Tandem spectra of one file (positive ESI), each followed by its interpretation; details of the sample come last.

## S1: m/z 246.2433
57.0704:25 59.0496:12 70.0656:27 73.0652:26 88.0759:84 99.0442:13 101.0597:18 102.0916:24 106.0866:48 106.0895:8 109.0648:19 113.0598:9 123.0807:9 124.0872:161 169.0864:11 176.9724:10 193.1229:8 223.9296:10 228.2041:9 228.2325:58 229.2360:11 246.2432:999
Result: Losses from the precursor: H2O to 228.2325. Composition C14H32NO2+; not identified further. Class: Fatty Acyls. Confidence 1.00. Retention time: 214 s.

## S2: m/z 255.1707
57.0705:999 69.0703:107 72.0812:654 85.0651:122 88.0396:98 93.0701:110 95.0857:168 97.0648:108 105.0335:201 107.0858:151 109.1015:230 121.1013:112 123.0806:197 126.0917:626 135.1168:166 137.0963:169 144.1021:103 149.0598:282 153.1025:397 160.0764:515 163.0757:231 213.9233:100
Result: Best ion formula, uncertain: C13H23N2O3+. This spectrum alone may not be enough to confirm it. Confidence 0.55. Retention time: 215 s.

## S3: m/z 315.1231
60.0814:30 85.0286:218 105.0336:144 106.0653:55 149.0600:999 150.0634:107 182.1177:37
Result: Likely Diethylene glycol dibenzoate, O=C(OCCOCCOC(=O)c1ccccc1)c1ccccc1 (C18H18O5, [M+H]+). Confidence 0.81. Retention time: 218 s.
Structure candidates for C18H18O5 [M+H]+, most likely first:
Diethylene glycol dibenzoate, O=C(OCCOCCOC(=O)c1ccccc1)c1ccccc1 0.81
something else 0.19

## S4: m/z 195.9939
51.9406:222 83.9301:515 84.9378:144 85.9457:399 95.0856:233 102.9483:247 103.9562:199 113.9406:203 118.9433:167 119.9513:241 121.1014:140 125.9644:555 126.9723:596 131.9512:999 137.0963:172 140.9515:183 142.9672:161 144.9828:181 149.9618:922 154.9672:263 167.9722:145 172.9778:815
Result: Likely inorganic or metal-containing ion. Confidence 0.80. Retention time: 218 s.

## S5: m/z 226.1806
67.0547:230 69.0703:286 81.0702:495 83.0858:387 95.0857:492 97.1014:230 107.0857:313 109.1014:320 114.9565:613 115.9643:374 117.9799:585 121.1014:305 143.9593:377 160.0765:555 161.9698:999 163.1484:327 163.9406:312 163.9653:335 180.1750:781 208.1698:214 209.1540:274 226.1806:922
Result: Losses from the precursor: NH3 to 209.1540, H2O to 208.1698, CH2O2 to 180.1750. Composition C13H24NO2+; not identified further. This scan alone may not settle the call. Retention time: 218 s.

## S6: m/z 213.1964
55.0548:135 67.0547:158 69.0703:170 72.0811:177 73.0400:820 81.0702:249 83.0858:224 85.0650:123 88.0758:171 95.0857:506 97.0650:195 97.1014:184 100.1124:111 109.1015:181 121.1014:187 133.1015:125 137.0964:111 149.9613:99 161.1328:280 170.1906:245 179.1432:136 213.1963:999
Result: Losses from the precursor: HNCO to 170.1906. Ion C12H25N2O+, likely [M+H]+ of C12H24N2O; structure open. Confidence 0.76. Retention time: 219 s.
Structure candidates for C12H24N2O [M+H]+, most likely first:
C=CCCCCCCCCCNC(N)=O (in silico) 0.20
something else 0.80

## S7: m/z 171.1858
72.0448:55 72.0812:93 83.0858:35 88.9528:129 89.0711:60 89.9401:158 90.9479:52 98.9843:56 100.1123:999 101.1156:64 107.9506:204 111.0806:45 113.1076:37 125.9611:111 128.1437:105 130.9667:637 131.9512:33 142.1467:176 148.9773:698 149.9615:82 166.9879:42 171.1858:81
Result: Ion C10H23N2+, likely [M+H]+ of C10H22N2; structure open. Some main peaks are unassigned, so the spectrum may be mixed. Retention time: 221 s.

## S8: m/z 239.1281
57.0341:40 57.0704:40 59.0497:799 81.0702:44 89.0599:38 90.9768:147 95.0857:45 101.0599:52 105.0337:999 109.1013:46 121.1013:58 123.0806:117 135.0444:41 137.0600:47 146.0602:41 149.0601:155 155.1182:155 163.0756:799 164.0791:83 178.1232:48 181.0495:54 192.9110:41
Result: Best ion formula, uncertain: C13H19O4+. Confidence 0.71. Retention time: 222 s.

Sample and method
Organism: Mus musculus
MS platform: Q Exactive
Preparation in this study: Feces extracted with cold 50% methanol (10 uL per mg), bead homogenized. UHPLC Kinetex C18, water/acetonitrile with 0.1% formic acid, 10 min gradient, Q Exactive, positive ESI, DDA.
Method: C18 positive mode DDA Q Exactive
Dataset: Maternal Infant Mouse Antibiotics
